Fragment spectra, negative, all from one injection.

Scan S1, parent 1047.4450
165.0549 137 C9H9O3-
255.0299 118
271.0248 197
284.0326 111 C15H8O6-•
299.0197 290
300.0269 128 C15H8O7-•
361.1658 525 C20H25O6-
523.2186 999
524.2222 92
885.2465 182
Ion formula probably C52H71O22-. Collision energy 27.5.

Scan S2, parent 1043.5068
87.0076 233
89.0232 142
115.0026 245
142.9977 379 C5H3O5-
174.0163 180 C6H6O6-•
175.0239 387 C6H7O6-
211.1334 999 C12H19O3-
277.2173 786 C18H29O2-
397.1349 589 C15H25O12-
925.4817 178 C47H73O18- (C4H6O4 lost)
Ion formula probably C51H79O22-. Collision energy 27.5.

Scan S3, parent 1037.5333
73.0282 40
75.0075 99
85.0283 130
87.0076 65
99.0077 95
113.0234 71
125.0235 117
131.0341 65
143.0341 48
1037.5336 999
Not annotated. Collision energy 27.5.

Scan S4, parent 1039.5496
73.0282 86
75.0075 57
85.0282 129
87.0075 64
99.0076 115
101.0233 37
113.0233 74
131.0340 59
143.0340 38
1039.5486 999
Ion formula probably C53H83O20-. Collision energy 27.5.

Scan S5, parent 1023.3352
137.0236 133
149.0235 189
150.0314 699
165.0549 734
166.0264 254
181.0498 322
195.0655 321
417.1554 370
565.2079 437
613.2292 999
Low-mass fragments fit 150.0314 C6H4N3O2-. Collision energy 27.5.

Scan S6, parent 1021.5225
71.0126 295
89.0232 210
101.0231 206
115.0025 254
142.9977 358 C5H3O5-
174.0161 202 C6H6O6-•
175.0240 352 C6H7O6-
211.1335 999 C12H19O3-
255.2330 771 C16H31O2-
397.1348 548 C15H25O12-
Ion C49H81O22-, likely [M-H]- of C49H82O22; structure open. Collision energy 27.5.

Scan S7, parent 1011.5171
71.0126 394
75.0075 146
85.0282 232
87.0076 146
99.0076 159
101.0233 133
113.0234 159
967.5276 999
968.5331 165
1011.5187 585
Ion C51H79O20-, likely [M-H]- of C51H80O20; structure open. Collision energy 27.5.

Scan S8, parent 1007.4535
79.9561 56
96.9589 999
Ion formula probably C47H75O21S-. Collision energy 27.5.

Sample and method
Source given for the study: Sesbania cannabina
Acquired on: Q Exactive
Dataset: Reference metabolome of Sesbania cannabina, several tissues, redundant spectra removed
